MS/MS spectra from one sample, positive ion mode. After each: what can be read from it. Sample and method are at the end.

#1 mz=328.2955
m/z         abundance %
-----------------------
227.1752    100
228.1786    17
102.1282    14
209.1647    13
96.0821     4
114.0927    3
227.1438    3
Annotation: Small ions: 102.1282 C6H16N+. Ranked ion formulas (unconfirmed): C18H38N3O2+ 0.28. RT 52 s.

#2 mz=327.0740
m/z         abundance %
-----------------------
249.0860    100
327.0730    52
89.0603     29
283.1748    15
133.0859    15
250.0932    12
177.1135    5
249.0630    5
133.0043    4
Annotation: Best ion formula, uncertain: C9H22NaO7P2+. Another ion of the same compound would help confirm this. RT 71 s.

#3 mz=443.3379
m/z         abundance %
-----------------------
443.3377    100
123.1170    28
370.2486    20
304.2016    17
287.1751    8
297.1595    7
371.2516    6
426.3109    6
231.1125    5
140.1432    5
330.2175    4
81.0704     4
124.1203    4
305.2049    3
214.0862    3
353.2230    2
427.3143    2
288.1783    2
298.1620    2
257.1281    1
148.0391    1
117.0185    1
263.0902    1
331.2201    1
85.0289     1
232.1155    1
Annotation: Mass differences fit NH3 to 426.3109. Best ion formula, uncertain: C26H43N4O2+. Likely class: Benzene and substituted derivatives. Estimated probability 0.74. RT 114 s.

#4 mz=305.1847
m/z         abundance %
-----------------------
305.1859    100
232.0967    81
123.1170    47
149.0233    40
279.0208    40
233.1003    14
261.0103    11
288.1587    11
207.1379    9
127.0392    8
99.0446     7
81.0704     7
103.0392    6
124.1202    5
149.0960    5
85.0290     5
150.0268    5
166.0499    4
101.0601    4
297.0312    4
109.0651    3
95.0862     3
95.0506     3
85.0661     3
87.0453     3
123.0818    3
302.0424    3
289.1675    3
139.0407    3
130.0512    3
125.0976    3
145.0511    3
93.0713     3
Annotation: Mass differences fit NH3 to 288.1587. [M+H]+ of C17H24N2O3; best candidate, uncertain: CC1(C)CC(NC(=O)c2ccc3c(c2)OCO3)CC(C)(C)N1. Estimated probability 0.66. RT 122 s.
Possible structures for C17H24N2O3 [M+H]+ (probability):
- CC1(C)CC(NC(=O)c2ccc3c(c2)OCO3)CC(C)(C)N1 0.66
- none of these 0.34

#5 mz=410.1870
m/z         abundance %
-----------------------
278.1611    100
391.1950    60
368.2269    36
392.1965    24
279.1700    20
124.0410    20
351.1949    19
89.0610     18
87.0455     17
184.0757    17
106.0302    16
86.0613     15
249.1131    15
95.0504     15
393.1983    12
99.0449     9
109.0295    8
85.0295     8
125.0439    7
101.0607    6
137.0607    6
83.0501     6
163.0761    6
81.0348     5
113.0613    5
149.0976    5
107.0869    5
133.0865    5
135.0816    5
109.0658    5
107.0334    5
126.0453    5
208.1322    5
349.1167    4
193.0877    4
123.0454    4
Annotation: Small ions: 137.0607 C8H9O2+, 99.0449 C5H7O2+, 83.0501 C5H7O+. RT 124 s.

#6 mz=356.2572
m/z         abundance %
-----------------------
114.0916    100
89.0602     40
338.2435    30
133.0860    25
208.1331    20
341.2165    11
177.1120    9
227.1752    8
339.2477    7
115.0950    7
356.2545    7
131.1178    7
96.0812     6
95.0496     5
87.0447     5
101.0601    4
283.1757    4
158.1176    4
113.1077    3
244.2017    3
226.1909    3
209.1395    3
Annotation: Small ions: 114.0916 C6H12NO+, 96.0812 C6H10N+, 89.0602 C4H9O2+. Possible markers: 89.0602 (polyethylene glycol unit). RT 125 s.

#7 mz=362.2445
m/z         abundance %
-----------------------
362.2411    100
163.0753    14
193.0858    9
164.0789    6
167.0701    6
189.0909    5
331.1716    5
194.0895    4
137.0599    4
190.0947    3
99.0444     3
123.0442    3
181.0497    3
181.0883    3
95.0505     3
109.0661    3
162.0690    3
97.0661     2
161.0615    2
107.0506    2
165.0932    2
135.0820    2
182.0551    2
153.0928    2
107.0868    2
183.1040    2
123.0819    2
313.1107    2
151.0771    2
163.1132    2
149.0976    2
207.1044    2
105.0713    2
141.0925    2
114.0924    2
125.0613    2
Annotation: Small ions: 99.0444 C5H7O2+. RT 136 s.

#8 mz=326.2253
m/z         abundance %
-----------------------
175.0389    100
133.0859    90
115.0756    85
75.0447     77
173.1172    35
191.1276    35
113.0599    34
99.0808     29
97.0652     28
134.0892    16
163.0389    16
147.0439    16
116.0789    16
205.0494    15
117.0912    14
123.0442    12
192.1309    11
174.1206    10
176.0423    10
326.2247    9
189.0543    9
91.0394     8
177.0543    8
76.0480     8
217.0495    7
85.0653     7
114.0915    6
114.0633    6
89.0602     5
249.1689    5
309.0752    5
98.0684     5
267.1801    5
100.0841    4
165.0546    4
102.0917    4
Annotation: Best ion formula, uncertain: C15H33O7+. The selected precursor is its M+1 isotope peak. Estimated probability 0.70. RT 142 s.

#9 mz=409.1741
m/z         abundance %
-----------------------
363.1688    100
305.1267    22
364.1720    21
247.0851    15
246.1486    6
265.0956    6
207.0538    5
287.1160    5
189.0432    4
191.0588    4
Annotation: Mass differences fit CH2O2 to 363.1688. RT 143 s.

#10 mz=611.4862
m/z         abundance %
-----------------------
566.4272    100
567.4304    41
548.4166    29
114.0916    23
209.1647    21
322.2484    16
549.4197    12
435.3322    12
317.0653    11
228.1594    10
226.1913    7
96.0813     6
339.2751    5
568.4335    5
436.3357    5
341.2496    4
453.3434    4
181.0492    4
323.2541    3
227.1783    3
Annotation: Mass differences fit C2H7N to 566.4272. Small ions: 114.0916 C6H12NO+, 96.0813 C6H10N+. RT 156 s.

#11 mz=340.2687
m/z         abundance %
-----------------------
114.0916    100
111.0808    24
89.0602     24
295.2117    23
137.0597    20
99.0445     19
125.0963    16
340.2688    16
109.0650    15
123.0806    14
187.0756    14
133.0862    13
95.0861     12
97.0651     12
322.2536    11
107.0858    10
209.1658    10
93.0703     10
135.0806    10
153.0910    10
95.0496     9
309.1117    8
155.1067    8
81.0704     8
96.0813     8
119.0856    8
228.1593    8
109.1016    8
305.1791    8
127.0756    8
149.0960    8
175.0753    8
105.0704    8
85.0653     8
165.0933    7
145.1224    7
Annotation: Mass differences fit C2H7N to 295.2117. Best ion formula, uncertain: C16H38NO6+. This spectrum alone may not be enough to confirm it. Estimated probability 0.66. RT 183 s.

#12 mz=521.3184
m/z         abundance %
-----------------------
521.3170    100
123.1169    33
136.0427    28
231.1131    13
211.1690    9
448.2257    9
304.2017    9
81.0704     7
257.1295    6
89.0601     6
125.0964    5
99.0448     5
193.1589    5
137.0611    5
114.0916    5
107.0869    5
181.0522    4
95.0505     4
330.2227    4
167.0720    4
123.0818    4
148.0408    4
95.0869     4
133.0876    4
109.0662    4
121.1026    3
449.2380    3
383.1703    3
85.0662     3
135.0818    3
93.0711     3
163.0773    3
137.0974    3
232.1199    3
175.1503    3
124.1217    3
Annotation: Small ions: 123.1169 C9H15+, 89.0601 C4H9O2+, 81.0704 C6H9+. Possible markers: 89.0601 (polyethylene glycol unit). RT 184 s.

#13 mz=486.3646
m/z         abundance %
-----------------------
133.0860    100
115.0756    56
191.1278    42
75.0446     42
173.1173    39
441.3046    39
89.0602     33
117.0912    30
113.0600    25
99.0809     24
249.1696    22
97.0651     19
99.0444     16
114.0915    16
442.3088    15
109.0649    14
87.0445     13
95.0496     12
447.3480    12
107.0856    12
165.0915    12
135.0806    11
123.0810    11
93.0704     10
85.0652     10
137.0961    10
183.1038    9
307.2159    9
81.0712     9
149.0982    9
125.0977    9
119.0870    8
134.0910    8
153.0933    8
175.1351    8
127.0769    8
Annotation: Best ion formula, uncertain: C23H52NO9+. Estimated probability 0.65. RT 189 s.

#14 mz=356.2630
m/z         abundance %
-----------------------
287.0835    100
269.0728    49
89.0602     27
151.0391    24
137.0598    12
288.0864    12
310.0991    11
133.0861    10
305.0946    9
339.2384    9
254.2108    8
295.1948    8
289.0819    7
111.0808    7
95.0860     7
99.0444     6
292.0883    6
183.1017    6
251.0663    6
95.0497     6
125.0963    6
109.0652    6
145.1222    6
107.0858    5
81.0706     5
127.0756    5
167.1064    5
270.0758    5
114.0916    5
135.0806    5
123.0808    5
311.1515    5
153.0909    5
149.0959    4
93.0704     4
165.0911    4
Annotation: Best ion formula, uncertain: C16H38NO7+. Much of the strong signal is not assigned to this ion. RT 191 s.

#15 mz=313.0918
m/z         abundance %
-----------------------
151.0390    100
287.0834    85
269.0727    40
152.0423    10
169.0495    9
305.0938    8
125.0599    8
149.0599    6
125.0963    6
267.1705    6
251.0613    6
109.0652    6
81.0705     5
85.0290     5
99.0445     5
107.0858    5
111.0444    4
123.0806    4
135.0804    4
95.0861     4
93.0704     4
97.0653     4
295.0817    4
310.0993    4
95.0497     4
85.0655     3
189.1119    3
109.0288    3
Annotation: Mass differences fit C6H10O5 to 151.0390. Ion formula C14H17O8+; adduct and structure open. Much of the strong signal is not assigned to this ion. RT 191 s.

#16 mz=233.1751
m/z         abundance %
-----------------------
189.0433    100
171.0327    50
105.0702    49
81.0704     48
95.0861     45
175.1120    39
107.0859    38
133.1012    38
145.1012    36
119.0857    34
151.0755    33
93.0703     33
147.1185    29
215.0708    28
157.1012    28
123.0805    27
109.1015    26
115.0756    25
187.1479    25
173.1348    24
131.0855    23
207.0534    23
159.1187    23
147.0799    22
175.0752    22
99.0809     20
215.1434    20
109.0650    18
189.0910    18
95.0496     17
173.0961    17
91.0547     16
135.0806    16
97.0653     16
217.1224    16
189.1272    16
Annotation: Best ion formula, uncertain: C12H25O4+. This spectrum alone may not be enough to confirm it. RT 194 s.

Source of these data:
Listed for the study as a whole: Homo sapiens, environmental samples
Mass spectrometer: Orbitrap (Q-Exactive)
Preparation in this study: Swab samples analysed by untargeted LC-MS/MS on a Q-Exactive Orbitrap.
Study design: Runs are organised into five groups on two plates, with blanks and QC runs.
This injection: material: swab
Repository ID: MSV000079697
